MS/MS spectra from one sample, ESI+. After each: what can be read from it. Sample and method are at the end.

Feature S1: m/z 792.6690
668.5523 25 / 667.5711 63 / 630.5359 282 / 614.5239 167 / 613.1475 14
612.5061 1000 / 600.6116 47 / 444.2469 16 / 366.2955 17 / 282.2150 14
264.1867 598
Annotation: Ion formula C48H90NO7+; adduct and structure open. A better scan would help confirm this. Retention 23.4 min.

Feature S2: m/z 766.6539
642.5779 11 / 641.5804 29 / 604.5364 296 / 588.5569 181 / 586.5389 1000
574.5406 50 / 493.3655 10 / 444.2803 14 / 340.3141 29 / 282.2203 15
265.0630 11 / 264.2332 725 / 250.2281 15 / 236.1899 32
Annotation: Likely formula C46H89NO8 ([M+H-H2O]+, ion C46H88NO7+). A better scan would help confirm this. Retention 23.5 min.
Assigned peaks: 574.5406 = C34H72NO5+ (loss of C12H16O2) | 586.5389 = C35H72NO5+ (loss of C11H16O2) | 588.5569 = C35H74NO5+ (loss of C11H14O2)

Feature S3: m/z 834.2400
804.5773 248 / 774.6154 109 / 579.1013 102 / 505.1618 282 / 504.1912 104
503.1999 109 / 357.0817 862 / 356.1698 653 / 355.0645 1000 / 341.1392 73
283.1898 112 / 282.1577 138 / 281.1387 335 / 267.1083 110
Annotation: Likely siloxane background ion. A better scan would help confirm this. Retention 23.5 min.

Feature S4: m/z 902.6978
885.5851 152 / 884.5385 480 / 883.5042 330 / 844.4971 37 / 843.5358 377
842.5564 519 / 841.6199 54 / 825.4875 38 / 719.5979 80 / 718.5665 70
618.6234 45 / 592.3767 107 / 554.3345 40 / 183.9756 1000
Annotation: Ion formula probably C54H97NO7P+. A better scan would help confirm this. Some main peaks are unassigned, so the spectrum may be mixed. Retention 23.6 min.

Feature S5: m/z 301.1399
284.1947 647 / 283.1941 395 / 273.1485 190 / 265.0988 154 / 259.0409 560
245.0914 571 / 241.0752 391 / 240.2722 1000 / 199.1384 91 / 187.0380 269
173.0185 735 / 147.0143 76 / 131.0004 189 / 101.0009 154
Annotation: Ion formula C16H22NaO4+; adduct and structure open. This ion alone may not settle the call. Some main peaks are unassigned, so the spectrum may be mixed. Retention 23.6 min.

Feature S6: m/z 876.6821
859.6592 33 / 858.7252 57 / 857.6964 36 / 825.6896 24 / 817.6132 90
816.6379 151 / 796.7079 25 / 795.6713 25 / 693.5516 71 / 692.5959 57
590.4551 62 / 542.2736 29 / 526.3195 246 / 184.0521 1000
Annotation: Probably PC O-44:6, C52H94NO7P, as [M+H]+. A better scan would help confirm this. Retention 23.7 min.
Assigned peaks: 590.4551 = C32H65NO6P+ | 816.6379 = C50H89O6P+•

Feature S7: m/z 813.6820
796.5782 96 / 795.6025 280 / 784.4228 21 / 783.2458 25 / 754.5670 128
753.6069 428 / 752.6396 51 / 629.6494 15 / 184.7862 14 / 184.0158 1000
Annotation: A weak lead: SM 42:2;O2, C47H93N2O6P, [M+H]+. Retention 23.7 min.
Assigned peaks: 184.0158 = C7H7NO3P+

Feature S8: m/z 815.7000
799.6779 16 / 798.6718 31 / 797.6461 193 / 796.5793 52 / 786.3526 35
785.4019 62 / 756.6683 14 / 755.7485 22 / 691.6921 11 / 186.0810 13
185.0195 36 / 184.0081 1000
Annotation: Ion formula probably C47H96N2O6P+. A better scan would help confirm this. Retention 23.7 min.

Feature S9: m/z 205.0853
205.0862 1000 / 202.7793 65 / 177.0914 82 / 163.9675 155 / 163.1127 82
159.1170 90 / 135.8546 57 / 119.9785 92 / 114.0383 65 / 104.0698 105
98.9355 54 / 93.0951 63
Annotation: Ion formula probably C12H13O3+. A better scan would help confirm this. Retention 23.7 min.

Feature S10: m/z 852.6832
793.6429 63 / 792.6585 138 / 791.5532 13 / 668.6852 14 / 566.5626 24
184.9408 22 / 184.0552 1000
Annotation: Ion formula probably C50H95NO7P+. A better scan would help confirm this. Some main peaks are unassigned, so the spectrum may be mixed. Retention 23.9 min.

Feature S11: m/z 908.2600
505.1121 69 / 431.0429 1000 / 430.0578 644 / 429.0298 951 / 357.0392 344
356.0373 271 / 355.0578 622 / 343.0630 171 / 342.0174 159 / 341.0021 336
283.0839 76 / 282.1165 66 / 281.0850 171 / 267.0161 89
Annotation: Likely siloxane background ion. A better scan would help confirm this. Retention 24.0 min.

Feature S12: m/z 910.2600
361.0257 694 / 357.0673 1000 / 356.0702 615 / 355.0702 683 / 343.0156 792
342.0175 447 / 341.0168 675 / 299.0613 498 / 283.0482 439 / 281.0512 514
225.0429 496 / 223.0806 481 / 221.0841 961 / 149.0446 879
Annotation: Fragments with one fitting formula: 149.0446 C5H9O5+. Retention 24.0 min.

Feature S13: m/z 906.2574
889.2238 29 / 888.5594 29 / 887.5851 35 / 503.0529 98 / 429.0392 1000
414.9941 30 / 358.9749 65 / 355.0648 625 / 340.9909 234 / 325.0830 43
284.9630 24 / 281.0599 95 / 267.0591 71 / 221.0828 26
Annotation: Likely siloxane background ion. A better scan would help confirm this. Retention 24.1 min.

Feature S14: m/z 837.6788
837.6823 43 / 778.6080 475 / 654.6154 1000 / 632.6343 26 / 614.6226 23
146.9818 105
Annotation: Probably SM 42:1;O2, C47H95N2O6P, as [M+Na]+. Retention 24.2 min.
Assigned peaks: 146.9818 = C2H5NaO4P+ | 654.6154 = C42H81NNaO2+ (loss of C5H14NO4P) | 778.6080 = C44H86NNaO6P+ (loss of C3H9N) | 837.6823 = precursor

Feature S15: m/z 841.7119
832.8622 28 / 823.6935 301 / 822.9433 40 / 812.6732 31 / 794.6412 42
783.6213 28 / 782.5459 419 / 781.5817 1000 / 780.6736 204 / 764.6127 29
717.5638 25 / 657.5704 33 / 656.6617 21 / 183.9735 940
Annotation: Ion formula probably C49H98N2O6P+. A better scan would help confirm this. Retention 24.3 min.

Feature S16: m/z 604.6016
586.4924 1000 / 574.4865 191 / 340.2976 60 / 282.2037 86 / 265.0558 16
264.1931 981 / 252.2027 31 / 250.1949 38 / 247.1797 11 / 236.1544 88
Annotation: Ion formula probably C40H78NO2+. A better scan would help confirm this. Some main peaks are unassigned, so the spectrum may be mixed. Retention 24.4 min.

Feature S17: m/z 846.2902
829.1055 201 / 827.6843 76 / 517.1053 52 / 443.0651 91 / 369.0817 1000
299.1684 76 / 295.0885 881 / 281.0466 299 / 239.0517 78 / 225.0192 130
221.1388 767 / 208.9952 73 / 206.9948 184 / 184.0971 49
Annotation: Likely siloxane background ion. A better scan would help confirm this. Retention 24.5 min.

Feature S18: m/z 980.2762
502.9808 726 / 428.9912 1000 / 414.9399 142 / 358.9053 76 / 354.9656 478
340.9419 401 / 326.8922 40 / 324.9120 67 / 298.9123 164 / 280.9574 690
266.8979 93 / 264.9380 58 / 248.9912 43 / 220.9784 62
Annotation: Likely formula C45H51NO22 ([M+Na]+, ion C45H51NNaO22+). A better scan would help confirm this. Retention 24.5 min.
Assigned peaks: 220.9784 = C2H5O12+ | 298.9123 = C3NaO15+ | 324.9120 = CH2NaO18+ | 354.9656 = C8H5NO15+• | 428.9912 = C13H10NaO15+ | 502.9808 = C16H9NO18+•

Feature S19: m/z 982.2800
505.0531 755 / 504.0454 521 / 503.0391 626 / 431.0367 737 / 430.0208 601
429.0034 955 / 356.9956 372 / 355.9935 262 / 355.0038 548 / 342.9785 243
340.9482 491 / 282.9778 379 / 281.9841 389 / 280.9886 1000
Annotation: Ion formula probably C43H52NO25+. Retention 24.5 min.
Assigned peaks: 282.9778 = C3H7O15+ | 342.9785 = C8H7O15+ | 355.9935 = C5H10NO17+ | 356.9956 = C12H7NO12+• | 430.0208 = C12H14O17+• | 505.0531 = C11H21O22+

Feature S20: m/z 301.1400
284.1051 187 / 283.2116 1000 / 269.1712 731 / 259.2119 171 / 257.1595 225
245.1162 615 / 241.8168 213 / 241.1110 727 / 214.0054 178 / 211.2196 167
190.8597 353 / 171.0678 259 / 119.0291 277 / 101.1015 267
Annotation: Ion formula probably C16H22NaO4+. A better scan would help confirm this. Some main peaks are unassigned, so the spectrum may be mixed. Retention 24.6 min.

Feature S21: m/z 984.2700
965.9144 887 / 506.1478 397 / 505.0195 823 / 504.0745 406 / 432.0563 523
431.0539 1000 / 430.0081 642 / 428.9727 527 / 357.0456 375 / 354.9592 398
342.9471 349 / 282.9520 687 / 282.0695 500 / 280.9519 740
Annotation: Likely siloxane background ion. A better scan would help confirm this. Retention 24.7 min.

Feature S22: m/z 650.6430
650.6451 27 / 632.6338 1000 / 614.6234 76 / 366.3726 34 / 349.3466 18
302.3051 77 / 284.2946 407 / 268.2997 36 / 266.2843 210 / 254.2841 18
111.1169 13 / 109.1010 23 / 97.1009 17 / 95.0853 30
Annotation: A weak lead: Cer 42:1;O2, C42H83NO3, [M+H]+. Retention 24.7 min.
Assigned peaks: 266.2843 = C18H36N+ | 284.2946 = C18H38NO+ | 302.3051 = C18H40NO2+ | 614.6234 = C42H80NO+ (loss of 2 H2O) | 632.6338 = C42H82NO2+ (loss of H2O) | 650.6451 = precursor

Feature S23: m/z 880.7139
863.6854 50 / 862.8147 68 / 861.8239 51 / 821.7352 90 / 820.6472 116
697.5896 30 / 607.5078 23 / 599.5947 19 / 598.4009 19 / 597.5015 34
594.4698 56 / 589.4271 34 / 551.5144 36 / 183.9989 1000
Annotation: Ion formula probably C52H99NO7P+. A better scan would help confirm this. Retention 24.8 min.

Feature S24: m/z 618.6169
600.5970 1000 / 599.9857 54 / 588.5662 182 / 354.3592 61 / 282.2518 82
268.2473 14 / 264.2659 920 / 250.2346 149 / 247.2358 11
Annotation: Ion formula C41H80NO2+; adduct and structure open. A better scan would help confirm this. Some main peaks are unassigned, so the spectrum may be mixed. Retention 24.8 min.

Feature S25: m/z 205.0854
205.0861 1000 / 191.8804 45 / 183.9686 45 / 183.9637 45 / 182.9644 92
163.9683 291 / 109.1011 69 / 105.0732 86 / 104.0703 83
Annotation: Ion formula probably C12H13O3+. A better scan would help confirm this. Retention 24.9 min.

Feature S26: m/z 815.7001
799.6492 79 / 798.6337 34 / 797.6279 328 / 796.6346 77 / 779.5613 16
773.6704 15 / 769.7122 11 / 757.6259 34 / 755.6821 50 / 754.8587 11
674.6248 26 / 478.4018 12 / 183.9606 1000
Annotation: Ion formula probably C47H96N2O6P+. A better scan would help confirm this. Some main peaks are unassigned, so the spectrum may be mixed. Retention 24.9 min.

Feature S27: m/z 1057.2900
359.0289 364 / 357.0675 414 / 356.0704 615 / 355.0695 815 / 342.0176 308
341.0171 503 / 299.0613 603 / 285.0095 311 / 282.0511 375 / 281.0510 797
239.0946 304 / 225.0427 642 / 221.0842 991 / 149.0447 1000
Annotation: Fragments with one fitting formula: 149.0447 C5H9O5+. Retention 24.9 min.

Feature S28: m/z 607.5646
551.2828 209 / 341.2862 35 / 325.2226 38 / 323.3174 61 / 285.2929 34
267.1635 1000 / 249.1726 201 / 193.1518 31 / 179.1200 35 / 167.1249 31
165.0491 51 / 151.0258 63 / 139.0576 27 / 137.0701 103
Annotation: Ion formula probably C39H75O4+. A better scan would help confirm this. Some main peaks are unassigned, so the spectrum may be mixed. Retention 25.0 min.

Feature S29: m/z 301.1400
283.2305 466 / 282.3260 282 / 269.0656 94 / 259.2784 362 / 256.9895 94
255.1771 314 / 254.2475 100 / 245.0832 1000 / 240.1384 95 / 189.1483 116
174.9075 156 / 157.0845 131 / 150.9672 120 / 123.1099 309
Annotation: Ion formula probably C16H22NaO4+. Some main peaks are unassigned, so the spectrum may be mixed. Retention 25.1 min.

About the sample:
Organism: Homo sapiens
MS platform: LTQ Velos ETD
Clinical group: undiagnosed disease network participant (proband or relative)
Method: LC-MS/MS lipidomics positive mode
Material: blood plasma
Dataset: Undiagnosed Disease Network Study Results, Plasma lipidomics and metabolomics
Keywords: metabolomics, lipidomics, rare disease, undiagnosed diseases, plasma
